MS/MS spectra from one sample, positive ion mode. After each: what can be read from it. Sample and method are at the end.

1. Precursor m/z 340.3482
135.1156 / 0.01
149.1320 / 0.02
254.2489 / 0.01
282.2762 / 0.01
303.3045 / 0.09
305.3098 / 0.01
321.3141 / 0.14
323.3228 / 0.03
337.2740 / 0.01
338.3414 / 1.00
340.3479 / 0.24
Ion formula probably C22H44NO+. What was isolated is the M+2 isotope of that ion. Confidence 0.57. Retention time: 4.5 min.

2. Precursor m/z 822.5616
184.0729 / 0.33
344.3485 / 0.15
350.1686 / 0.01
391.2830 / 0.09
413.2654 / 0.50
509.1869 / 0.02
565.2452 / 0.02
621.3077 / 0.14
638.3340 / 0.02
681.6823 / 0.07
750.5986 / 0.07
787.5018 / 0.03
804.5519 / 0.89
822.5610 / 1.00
Likely the lipid PC 38:6;O (C46H80NO9P, [M+H]+). This scan alone may not settle the call. Confidence 0.74. Retention time: 4.6 min.
Fragment ions: 184.0729 = C5H15NO4P+ | 391.2830 = C24H39O4+ | 804.5519 = C46H79NO8P+ (loss of H2O) | 822.5610 = C46H81NO9P+ (precursor)

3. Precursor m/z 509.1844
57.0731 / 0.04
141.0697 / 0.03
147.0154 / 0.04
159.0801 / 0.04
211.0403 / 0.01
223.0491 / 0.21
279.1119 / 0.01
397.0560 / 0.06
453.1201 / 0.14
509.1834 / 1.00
Likely metal adduct ion. Confidence 0.66. Retention time: 4.8 min.

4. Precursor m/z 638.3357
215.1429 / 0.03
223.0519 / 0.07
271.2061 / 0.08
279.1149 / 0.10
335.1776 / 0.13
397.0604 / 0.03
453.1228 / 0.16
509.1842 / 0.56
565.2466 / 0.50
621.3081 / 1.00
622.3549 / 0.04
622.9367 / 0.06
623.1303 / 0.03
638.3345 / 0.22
Ion formula probably C33H54NO7P2+. Confidence 0.59. Retention time: 4.9 min.
Fragment ions: 223.0519 = C11H12O3P+ | 271.2061 = C19H27O+ | 453.1228 = C21H27O7P2+ (loss of C12H27N) | 509.1842 = C25H35O7P2+ (loss of C8H19N) | 565.2466 = C29H43O7P2+ (loss of C4H11N) | 621.3081 = C33H51O7P2+ (loss of NH3) | 638.3345 = C33H54NO7P2+ (precursor)
Chance of each structure for C33H50O7P2 [M+NH4]+: 39% CC(C)(C)c1ccc(OP2OCC3(CO2)COP(=O)(Oc2ccc(C(C)(C)C)cc2C(C)(C)C)OC3)c(C(C)(C)C)c1 | 61% other

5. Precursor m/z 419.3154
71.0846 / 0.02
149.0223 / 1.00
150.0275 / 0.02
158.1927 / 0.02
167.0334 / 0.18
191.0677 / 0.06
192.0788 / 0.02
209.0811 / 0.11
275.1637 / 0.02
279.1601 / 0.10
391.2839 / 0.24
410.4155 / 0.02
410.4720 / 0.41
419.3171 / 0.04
Likely formula C26H42O4 ([M+H]+, ion C26H43O4+). Likely class: Benzene and substituted derivatives. Confidence 0.81. Retention time: 5.0 min.
Fragment ions: 149.0223 = C8H5O3+ | 167.0334 = C8H7O4+ | 209.0811 = C11H13O4+ | 279.1601 = C16H23O4+ (loss of C10H20) | 391.2839 = C24H39O4+ (loss of C2H4) | 419.3171 = C26H43O4+ (precursor)
Chance of each structure for C26H42O4 [M+H]+: 5% CC(C)CCCCCCCCCCCCOC(=O)c1ccccc1C(=O)OC(C)C | 5% Octyl decyl phthalate, CCCCCCCCCCOC(=O)c1ccccc1C(=O)OCCCCCCCC | 4% 1-O-pentadecyl 2-O-propan-2-yl benzene-1,2-dicarboxylate, CCCCCCCCCCCCCCCOC(=O)c1ccccc1C(=O)OC(C)C | 86% other

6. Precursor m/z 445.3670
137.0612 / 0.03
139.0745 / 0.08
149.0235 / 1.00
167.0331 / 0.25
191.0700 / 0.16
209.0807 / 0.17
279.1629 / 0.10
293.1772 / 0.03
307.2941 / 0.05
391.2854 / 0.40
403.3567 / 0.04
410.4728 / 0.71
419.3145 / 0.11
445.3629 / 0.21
Ion formula probably C29H49O3+. The call may need more than this one scan. Much of the strong signal is not assigned to this ion. Retention time: 5.0 min.

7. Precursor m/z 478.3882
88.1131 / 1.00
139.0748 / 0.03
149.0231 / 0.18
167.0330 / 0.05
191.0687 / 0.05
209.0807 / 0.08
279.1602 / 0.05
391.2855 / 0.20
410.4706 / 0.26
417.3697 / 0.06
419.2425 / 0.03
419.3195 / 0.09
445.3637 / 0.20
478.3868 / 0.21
Ion formula probably C29H52NO4+. Confidence 0.71. Retention time: 5.0 min.
Fragment ions: 88.1131 = C5H14N+ | 149.0231 = C8H5O3+ | 167.0330 = C8H7O4+ | 191.0687 = C11H11O3+ | 209.0807 = C11H13O4+ | 279.1602 = C16H23O4+ (loss of C13H29N) | 391.2855 = C24H39O4+ (loss of C5H13N) | 417.3697 = C28H49O2+ (loss of CH3NO2) | 478.3868 = C29H52NO4+ (precursor)

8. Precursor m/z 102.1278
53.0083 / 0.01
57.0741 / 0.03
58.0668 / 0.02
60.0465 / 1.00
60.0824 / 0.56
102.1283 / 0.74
Ion formula probably C6H16N+. Much of the strong signal is not assigned to this ion. Retention time: 5.1 min.

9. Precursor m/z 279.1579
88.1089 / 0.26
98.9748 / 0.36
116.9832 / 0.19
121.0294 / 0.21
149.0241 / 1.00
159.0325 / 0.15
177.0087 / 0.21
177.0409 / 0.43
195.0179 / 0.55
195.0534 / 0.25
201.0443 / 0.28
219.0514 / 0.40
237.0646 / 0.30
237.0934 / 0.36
Likely formula C16H22O4 ([M+H]+, ion C16H23O4+). Much of the strong signal is not assigned to this ion. Retention time: 5.1 min.

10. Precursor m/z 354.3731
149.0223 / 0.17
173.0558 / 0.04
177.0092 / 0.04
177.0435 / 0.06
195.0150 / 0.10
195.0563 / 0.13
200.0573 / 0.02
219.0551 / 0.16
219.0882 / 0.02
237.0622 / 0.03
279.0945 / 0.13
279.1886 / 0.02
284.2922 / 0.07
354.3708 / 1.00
Ion formula probably C23H48NO+. This scan alone may not settle the call. Retention time: 5.1 min.

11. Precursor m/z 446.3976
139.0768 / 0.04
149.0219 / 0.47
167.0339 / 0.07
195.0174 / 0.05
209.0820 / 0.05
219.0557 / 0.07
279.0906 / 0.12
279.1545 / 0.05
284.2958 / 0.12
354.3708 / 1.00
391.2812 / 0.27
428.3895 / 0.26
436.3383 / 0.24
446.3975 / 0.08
Ion formula probably C29H52NO2+. Confidence 0.57. Retention time: 5.1 min.
Fragment ions: 284.2958 = C18H38NO+ (loss of C11H14O) | 354.3708 = C23H48NO+ (loss of C6H4O) | 428.3895 = C29H50NO+ (loss of H2O) | 446.3975 = C29H52NO2+ (precursor)

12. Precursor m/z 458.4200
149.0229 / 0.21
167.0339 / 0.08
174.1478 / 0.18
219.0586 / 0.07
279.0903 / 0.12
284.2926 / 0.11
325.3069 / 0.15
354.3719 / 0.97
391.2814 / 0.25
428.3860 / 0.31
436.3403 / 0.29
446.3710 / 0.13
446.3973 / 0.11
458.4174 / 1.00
Ion formula probably C27H56NO4+. May be an in-source fragment. Confidence 0.54. Retention time: 5.1 min.
Fragment ions: 174.1478 = C9H20NO2+ | 284.2926 = C18H38NO+ (loss of C9H18O3) | 354.3719 = C23H48NO+ (loss of C4H8O3) | 458.4174 = C27H56NO4+ (precursor)

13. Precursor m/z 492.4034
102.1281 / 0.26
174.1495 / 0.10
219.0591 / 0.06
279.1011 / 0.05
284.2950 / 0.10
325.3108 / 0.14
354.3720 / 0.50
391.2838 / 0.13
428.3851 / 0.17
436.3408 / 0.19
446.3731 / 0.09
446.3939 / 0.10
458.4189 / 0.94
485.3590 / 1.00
Precursor loses C4H8 to 436.3408, CH2O2 + H2O to 428.3851. Small ions: 174.1495 C9H20NO2+, 102.1281 C6H16N+. Retention time: 5.1 min.

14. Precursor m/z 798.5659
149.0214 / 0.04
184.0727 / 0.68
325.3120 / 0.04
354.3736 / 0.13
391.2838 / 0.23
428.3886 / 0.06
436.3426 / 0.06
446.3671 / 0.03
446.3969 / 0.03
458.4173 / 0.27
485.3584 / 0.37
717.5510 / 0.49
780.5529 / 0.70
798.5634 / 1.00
Likely formula C44H80NO9P ([M+H]+, ion C44H81NO9P+). Likely class: Glycerophospholipids. Confidence 0.74. Retention time: 5.1 min.
Fragment ions: 184.0727 = C5H15NO4P+ | 325.3120 = C21H41O2+ | 354.3736 = C23H48NO+ | 391.2838 = C24H39O4+ | 428.3886 = C29H50NO+ | 436.3426 = C26H46NO4+ | 446.3969 = C29H52NO2+ | 458.4173 = C27H56NO4+ | 780.5529 = C44H79NO8P+ (loss of H2O) | 798.5634 = C44H81NO9P+ (precursor)

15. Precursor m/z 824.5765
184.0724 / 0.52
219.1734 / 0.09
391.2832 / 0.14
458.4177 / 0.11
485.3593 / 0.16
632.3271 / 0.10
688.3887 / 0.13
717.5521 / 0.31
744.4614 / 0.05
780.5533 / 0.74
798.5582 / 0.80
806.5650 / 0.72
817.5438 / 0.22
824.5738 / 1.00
Likely formula C46H82NO9P ([M+H]+, ion C46H83NO9P+). Likely class: Glycerophospholipids. Confidence 0.87. Retention time: 5.1 min.
Fragment ions: 184.0724 = C5H15NO4P+ | 219.1734 = C15H23O+ | 391.2832 = C24H39O4+ | 458.4177 = C27H56NO4+ | 780.5533 = C44H79NO8P+ (loss of C2H4O) | 798.5582 = C44H81NO9P+ (loss of C2H2) | 806.5650 = C46H81NO8P+ (loss of H2O) | 824.5738 = C46H83NO9P+ (precursor)

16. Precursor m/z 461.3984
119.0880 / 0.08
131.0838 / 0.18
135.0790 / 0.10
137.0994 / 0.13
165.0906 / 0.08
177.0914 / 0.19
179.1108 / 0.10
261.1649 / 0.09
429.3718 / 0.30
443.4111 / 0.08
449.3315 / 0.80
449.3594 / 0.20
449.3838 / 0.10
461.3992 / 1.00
Ion formula probably C30H53O3+. Retention time: 5.2 min.

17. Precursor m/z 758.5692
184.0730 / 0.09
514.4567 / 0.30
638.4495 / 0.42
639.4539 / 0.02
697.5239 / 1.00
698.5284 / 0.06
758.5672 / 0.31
Ion formula probably C42H81NO8P+. This scan alone may not settle the call. Much of the strong signal is not assigned to this ion. Retention time: 5.2 min.

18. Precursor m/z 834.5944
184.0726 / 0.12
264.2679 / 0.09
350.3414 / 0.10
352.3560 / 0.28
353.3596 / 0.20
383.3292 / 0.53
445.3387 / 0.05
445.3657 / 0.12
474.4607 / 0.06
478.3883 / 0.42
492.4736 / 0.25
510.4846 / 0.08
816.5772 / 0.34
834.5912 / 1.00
Likely formula C44H83NO13 ([M+H]+, ion C44H84NO13+). Likely class: Sphingolipids. Confidence 0.79. Retention time: 5.2 min.
Fragment ions: 184.0726 = C9H12O4+• | 264.2679 = C18H34N+ | 350.3414 = C23H44NO+ | 352.3560 = C23H46NO+ | 383.3292 = C27H43O+ | 445.3657 = C29H49O3+ | 478.3883 = C29H52NO4+ | 492.4736 = C32H62NO2+ | 510.4846 = C32H64NO3+ | 816.5772 = C44H82NO12+ (loss of H2O) | 834.5912 = C44H84NO13+ (precursor)

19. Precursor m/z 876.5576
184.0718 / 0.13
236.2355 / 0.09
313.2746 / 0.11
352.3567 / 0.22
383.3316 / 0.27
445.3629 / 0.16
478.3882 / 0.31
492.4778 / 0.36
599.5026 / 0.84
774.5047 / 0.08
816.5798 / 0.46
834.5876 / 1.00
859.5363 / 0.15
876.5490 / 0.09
Ion formula C45H83NO13P+; adduct and structure open. Likely class: Glycerophospholipids. Confidence 0.94. Retention time: 5.2 min.
Fragment ions: 184.0718 = C5H15NO4P+ | 236.2355 = C16H30N+ | 313.2746 = C19H37O3+ | 352.3567 = C23H46NO+ | 383.3316 = C27H43O+ | 478.3882 = C29H52NO4+ | 492.4778 = C32H62NO2+ | 599.5026 = C39H67O4+ | 859.5363 = C45H80O13P+ (loss of NH3) | 876.5490 = C45H83NO13P+ (precursor)

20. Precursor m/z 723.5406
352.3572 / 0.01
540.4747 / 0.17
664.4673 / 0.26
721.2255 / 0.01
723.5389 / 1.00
A weak lead: SM 34:2;O2, C39H77N2O6P, [M+Na]+. Confidence 0.56. Retention time: 5.4 min.
Fragment ions: 664.4673 = C36H68NNaO6P+ (loss of C3H9N) | 723.5389 = C39H77N2NaO6P+ (precursor)

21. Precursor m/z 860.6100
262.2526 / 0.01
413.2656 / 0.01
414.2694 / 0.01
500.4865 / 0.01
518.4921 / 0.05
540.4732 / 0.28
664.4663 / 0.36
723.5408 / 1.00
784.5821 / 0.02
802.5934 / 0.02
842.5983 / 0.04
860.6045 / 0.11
Likely the lipid Hex2Cer 34:2;O2 (C46H85NO13, [M+H]+). Confidence 0.84. Retention time: 5.4 min.
Fragment ions: 518.4921 = C34H64NO2+ | 664.4663 = C34H66NO11+ (loss of C12H20O2) | 723.5408 = C42H75O9+ (loss of C4H11NO4) | 842.5983 = C46H84NO12+ (loss of H2O) | 860.6045 = C46H86NO13+ (precursor)

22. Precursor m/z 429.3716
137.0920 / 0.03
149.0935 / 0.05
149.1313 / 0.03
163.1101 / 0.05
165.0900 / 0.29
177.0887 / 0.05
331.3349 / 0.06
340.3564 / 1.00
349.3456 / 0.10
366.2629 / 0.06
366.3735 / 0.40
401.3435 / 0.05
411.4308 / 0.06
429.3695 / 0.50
Ion formula probably C29H49O2+. The call may need more than this one scan. Much of the strong signal is not assigned to this ion. Retention time: 5.4 min.

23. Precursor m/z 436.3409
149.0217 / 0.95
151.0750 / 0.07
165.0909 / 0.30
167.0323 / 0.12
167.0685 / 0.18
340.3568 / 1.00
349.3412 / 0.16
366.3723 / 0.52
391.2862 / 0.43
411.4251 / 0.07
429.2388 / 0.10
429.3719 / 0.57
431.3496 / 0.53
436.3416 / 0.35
Ion formula probably C26H46NO4+. Much of the strong signal is not assigned to this ion. Retention time: 5.4 min.

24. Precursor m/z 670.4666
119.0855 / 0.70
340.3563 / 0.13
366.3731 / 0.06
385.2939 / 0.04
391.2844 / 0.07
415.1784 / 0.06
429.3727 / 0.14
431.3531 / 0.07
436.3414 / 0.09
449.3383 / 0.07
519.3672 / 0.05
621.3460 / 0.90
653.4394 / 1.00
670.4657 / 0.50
Likely formula C40H60O7 ([M+NH4]+, ion C40H64NO7+). This scan alone may not settle the call. Confidence 0.74. Retention time: 5.4 min.
Fragment ions: 119.0855 = C9H11+ | 340.3563 = C22H46NO+ | 366.3731 = C24H48NO+ | 385.2939 = C22H41O5+ | 391.2844 = C24H39O4+ | 429.3727 = C29H49O2+ | 431.3531 = C28H47O3+ | 436.3414 = C26H46NO4+ | 449.3383 = C31H45O2+ | 519.3672 = C31H51O6+ (loss of C9H13NO) | 653.4394 = C40H61O7+ (loss of NH3) | 670.4657 = C40H64NO7+ (precursor)
Chance of each structure for C40H60O7 [M+NH4]+: 30% CCCCCCCCCCCCCCCCCC(=O)OCC(O)C1OC(c2ccc(C)cc2)OC2COC(c3ccc(C)cc3)OC21 | 70% other

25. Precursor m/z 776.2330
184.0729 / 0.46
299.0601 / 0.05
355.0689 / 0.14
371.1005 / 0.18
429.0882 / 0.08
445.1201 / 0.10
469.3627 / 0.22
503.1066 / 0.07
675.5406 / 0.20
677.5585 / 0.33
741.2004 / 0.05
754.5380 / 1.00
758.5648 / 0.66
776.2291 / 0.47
Likely siloxane background ion. This scan alone may not settle the call. Confidence 0.93. Retention time: 5.5 min.

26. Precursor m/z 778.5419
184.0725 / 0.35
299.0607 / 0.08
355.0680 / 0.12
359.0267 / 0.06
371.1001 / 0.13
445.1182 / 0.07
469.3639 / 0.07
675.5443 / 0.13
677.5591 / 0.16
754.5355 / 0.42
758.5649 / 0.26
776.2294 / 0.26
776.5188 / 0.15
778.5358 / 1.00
Ion formula probably C44H77NO8P+. This scan alone may not settle the call. Retention time: 5.5 min.

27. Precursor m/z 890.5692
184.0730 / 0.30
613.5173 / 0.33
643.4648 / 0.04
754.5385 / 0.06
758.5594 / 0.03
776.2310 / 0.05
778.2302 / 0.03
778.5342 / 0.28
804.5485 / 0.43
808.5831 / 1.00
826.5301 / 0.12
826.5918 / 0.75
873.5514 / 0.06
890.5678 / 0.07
Ion formula probably C46H85NO13P+. This scan alone may not settle the call. Retention time: 5.5 min.

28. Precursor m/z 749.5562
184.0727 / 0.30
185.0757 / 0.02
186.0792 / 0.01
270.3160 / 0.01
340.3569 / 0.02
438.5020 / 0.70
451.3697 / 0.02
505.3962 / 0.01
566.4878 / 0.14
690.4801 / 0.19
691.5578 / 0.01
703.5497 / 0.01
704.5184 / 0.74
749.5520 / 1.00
A weak lead: SM 36:3;O2, C41H79N2O6P, [M+Na]+. Confidence 0.50. Retention time: 5.6 min.
Fragment ions: 438.5020 = C30H64N+ | 690.4801 = C38H70NNaO6P+ (loss of C3H9N) | 704.5184 = C39H74N2NaO5P+• | 749.5520 = C41H79N2NaO6P+ (precursor)

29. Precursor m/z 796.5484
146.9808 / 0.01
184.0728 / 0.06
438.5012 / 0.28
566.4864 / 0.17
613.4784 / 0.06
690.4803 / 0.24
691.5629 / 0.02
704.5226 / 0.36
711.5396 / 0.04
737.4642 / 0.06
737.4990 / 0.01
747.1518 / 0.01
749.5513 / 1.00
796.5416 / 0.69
Ion formula probably C42H80NNaO9P+. Likely class: Glycerophospholipids. This ion alone may not settle the call. Confidence 0.68. Retention time: 5.6 min.
Fragment ions: 438.5012 = C30H64N+ | 796.5416 = C42H80NNaO9P+ (precursor)

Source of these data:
Species: Homo sapiens
Material: plasma
Study: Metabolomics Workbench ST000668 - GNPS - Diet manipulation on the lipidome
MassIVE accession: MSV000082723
